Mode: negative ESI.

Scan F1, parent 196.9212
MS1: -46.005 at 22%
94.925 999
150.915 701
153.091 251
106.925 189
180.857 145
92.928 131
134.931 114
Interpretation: Reads as inorganic or metal-containing ion. RT = 5.2 min Energy setting: 21.5.

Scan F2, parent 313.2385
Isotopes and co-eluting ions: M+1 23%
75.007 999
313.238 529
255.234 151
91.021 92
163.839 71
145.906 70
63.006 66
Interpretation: Likely formula C18H34O4 ([M-H]-, ion C18H33O4-). Much of the strong signal is not assigned to this ion. RT = 5.2 min Energy setting: 21.5.

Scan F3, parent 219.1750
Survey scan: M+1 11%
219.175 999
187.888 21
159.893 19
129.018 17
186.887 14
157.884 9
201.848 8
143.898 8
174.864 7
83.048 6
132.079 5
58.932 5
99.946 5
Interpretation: Reads as inorganic or metal-containing ion. RT = 5.2 min Energy setting: 21.5.

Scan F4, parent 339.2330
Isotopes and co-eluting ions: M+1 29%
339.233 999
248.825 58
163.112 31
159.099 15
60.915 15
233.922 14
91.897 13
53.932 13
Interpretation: Ion formula probably C23H31O2-. RT = 5.2 min Energy setting: 21.5.

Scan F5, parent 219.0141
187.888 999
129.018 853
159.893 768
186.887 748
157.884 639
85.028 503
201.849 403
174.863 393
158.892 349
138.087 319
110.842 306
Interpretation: Reads as inorganic or metal-containing ion. The spectrum may be mixed. RT = 5.2 min Energy setting: 21.5.

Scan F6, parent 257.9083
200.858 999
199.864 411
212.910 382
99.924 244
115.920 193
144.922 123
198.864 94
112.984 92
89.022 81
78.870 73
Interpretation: Reads as inorganic or metal-containing ion. RT = 5.3 min Energy setting: 21.5.

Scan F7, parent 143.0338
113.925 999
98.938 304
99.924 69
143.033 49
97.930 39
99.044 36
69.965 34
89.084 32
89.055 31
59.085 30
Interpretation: Reads as inorganic or metal-containing ion. The spectrum may be mixed. RT = 5.3 min Energy setting: 21.5.

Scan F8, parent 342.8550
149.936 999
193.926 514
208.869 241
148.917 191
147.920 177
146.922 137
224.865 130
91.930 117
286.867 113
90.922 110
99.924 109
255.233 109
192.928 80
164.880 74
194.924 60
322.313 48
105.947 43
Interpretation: Reads as inorganic or metal-containing ion. RT = 5.3 min Energy setting: 21.5.

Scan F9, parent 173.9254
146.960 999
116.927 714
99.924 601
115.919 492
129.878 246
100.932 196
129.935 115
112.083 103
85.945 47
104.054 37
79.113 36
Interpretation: Reads as inorganic or metal-containing ion. RT = 5.3 min Energy setting: 21.5.

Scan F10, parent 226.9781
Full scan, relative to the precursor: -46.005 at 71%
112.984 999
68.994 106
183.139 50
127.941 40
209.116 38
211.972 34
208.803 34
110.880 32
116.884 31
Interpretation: Reads as inorganic or metal-containing ion. This scan alone may not settle the call. RT = 5.3 min Energy setting: 21.5.

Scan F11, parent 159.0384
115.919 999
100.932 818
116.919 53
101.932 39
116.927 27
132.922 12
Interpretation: Reads as inorganic or metal-containing ion. The spectrum may be mixed. RT = 5.3 min Energy setting: 21.5.

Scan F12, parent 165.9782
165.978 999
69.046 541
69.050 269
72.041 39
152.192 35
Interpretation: Reads as inorganic or metal-containing ion. This scan alone may not settle the call. RT = 5.3 min Energy setting: 21.5.

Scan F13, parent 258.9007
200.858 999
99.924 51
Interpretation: Reads as inorganic or metal-containing ion. This scan alone may not settle the call. RT = 5.3 min Energy setting: 21.5.

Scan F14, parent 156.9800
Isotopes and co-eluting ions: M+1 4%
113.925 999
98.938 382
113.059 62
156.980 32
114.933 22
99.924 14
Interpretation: Reads as inorganic or metal-containing ion. RT = 5.3 min Energy setting: 21.5.

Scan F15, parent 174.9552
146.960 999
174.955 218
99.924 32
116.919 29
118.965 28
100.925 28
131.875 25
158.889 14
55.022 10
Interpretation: Reads as inorganic or metal-containing ion. RT = 5.3 min Energy setting: 21.5.

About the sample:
Sample origin: Solanum lycopersicum
MS platform: Thermo Q Exactive Plus Orbitrap
Run details: treatment: control (no waterlogging); extract: isopropanol/chloroform/methanol lipid extraction; strain: Moneymaker; material: roots; method: C30 reversed phase, negative mode
Data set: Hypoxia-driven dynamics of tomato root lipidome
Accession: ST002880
